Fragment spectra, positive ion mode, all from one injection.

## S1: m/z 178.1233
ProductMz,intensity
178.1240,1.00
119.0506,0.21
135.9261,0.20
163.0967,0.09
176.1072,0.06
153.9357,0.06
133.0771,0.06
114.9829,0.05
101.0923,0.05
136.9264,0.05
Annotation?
Best ion formula, uncertain: C11H16NO+. Eluted at 8.8 min.

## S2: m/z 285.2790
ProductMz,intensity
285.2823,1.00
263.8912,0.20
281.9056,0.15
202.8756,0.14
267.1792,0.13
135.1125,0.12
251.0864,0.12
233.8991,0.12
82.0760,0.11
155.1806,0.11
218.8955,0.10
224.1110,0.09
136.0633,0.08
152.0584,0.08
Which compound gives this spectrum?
Composition C18H37O2+; not identified further. A better scan would help confirm this. Eluted at 9.0 min.

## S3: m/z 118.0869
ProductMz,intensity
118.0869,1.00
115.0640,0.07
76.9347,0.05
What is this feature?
Best ion formula, uncertain: C5H12NO2+. A better scan would help confirm this. Eluted at 7.8 min.

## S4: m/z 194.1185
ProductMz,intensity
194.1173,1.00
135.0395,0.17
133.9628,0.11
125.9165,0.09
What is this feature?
Best ion formula, uncertain: C11H16NO2+. Eluted at 7.9 min.

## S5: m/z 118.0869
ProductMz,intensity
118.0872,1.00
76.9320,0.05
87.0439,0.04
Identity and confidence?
Composition C5H12NO2+; not identified further. A better scan would help confirm this. Eluted at 8.3 min.

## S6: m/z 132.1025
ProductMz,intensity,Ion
132.1032,1.00,C6H14NO2+ precursor
86.0959,0.77,C5H12N+ (loss of CH2O2)
97.0113,0.19,
111.0191,0.13,
89.0041,0.09,
100.0112,0.07,
107.0178,0.06,
120.0184,0.06,
115.9646,0.05,
109.0168,0.04,
116.9684,0.03,
What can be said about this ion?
[M+H]+ of C6H13NO2; a weak lead is Leucine, CC(C)CC(N)C(=O)O or something close to it. A better scan would help confirm this. Eluted at 8.2 min.
Chance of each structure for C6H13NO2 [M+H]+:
  Leucine, CC(C)CC(N)C(=O)O, p=0.58
  Isoleucine, CCC(C)C(N)C(=O)O, p=0.08
  none of these, p=0.34

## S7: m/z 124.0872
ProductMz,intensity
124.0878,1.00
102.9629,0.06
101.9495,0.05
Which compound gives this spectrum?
Best ion formula, uncertain: C6H10N3+. A better scan would help confirm this. Eluted at 8.0 min.

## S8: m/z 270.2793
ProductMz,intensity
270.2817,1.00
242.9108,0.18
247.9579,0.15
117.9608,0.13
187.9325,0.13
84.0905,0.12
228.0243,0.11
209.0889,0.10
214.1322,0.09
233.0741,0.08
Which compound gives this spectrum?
Best ion formula, uncertain: C17H36NO+. A better scan would help confirm this. Eluted at 8.7 min.

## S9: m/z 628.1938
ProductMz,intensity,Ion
355.0702,1.00,
371.1046,0.86,
299.0649,0.57,
223.0627,0.48,C11H11O5+
372.0973,0.45,C15H18NO10+
285.0088,0.41,C7H9O12+
373.1060,0.37,
356.0718,0.25,
297.0874,0.22,
225.0459,0.20,
267.0013,0.19,C7H7O11+
80.9489,0.17,
373.0754,0.17,C15H17O11+
415.2406,0.16,
Best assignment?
Best ion formula, uncertain: C27H34NO16+. A better scan would help confirm this. Eluted at 9.3 min.

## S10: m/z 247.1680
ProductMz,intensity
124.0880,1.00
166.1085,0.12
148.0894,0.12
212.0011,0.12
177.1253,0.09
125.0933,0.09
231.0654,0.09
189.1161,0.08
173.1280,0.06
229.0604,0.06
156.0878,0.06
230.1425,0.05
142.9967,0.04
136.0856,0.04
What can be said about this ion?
Best ion formula, uncertain: C16H23O2+. A better scan would help confirm this. Eluted at 9.0 min.

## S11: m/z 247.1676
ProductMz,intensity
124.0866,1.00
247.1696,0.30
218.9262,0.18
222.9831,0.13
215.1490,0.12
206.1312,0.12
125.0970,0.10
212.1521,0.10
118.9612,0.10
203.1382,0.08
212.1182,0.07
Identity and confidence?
Best ion formula, uncertain: C16H23O2+. A better scan would help confirm this. Some main peaks are unassigned, so the spectrum may be mixed. Eluted at 8.1 min.

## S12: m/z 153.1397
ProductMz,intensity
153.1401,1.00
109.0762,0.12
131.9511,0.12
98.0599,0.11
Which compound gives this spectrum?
Best ion formula, uncertain: C9H17N2+. Eluted at 9.0 min.

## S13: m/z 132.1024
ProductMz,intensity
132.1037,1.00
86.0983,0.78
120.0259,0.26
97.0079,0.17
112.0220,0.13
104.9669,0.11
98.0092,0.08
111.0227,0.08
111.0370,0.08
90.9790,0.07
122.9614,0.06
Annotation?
Composition C6H14NO2+; not identified further. Eluted at 8.8 min.

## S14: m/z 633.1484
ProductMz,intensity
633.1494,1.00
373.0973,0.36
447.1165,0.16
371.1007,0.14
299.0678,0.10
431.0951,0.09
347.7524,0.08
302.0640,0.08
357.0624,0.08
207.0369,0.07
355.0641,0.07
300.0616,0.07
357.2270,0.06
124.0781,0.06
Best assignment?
Best ion formula, uncertain: C27H30NaO16+. This ion alone may not settle the call. Eluted at 9.3 min.

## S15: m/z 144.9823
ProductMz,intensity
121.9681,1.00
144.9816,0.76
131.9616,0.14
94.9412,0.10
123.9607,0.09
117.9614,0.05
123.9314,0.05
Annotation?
Likely inorganic or metal-containing ion. Eluted at 9.1 min.

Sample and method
Organism: Mus musculus
Acquired on: maXis
Sample metadata: health: autism spectrum disorder model
Project: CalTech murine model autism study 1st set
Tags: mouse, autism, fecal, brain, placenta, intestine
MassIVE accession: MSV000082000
